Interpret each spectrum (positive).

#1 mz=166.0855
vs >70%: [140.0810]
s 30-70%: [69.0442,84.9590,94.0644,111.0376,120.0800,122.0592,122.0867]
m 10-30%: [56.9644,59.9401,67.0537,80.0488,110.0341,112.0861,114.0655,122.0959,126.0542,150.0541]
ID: C9H12NO2+; most likely C9H11NO2 as [M+H]+. No structure assigned. Some main peaks are unassigned, so the spectrum may be mixed. Retention time: 5.3 min.

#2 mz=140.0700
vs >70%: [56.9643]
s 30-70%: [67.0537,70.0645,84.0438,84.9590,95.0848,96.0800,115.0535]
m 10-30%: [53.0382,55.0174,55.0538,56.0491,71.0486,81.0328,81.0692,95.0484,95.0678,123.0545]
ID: Ion formula C7H10NO2+; adduct and structure open. A better scan would help confirm this. Confidence 0.97. Retention time: 5.3 min.
Peaks: 53.0382 = C4H5+ (C3H5NO2 lost) | 55.0174 = C3H3O+ (C4H7NO lost) | 55.0538 = C4H7+ (C3H3NO2 lost) | 56.0491 = C3H6N+ (C4H4O2 lost) | 67.0537 = C5H7+ (C2H3NO2 lost) | 70.0645 = C4H8N+ (C3H2O2 lost) | 71.0486 = C4H7O+ (C3H3NO lost) | 81.0328 = C5H5O+ (C2H5NO lost) | 81.0692 = C6H9+ (CHNO2 lost) | 84.0438 = C4H6NO+ (C3H4O lost) | 95.0484 = C6H7O+ (CH3NO lost) | 96.0800 = C6H10N+ (CO2 lost)

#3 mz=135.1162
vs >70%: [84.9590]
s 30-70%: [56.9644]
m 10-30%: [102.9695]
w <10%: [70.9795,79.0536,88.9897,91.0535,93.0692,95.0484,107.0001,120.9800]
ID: Tentative composition C10H15+. This ion alone may not settle the call. Some main peaks are unassigned, so the spectrum may be mixed. Retention time: 5.3 min.

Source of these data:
Sample origin: Homo sapiens
Mass spectrometer: Orbitrap Fusion Lumos
Study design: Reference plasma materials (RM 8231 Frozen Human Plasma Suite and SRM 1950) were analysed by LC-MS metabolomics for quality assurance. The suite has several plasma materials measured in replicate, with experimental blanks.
Method: C18 HSS T3, positive mode
Material: plasma (NIST RM 8231 suite)
Group: suite 1 material C
Extract: cold ethanol protein precipitation
Title: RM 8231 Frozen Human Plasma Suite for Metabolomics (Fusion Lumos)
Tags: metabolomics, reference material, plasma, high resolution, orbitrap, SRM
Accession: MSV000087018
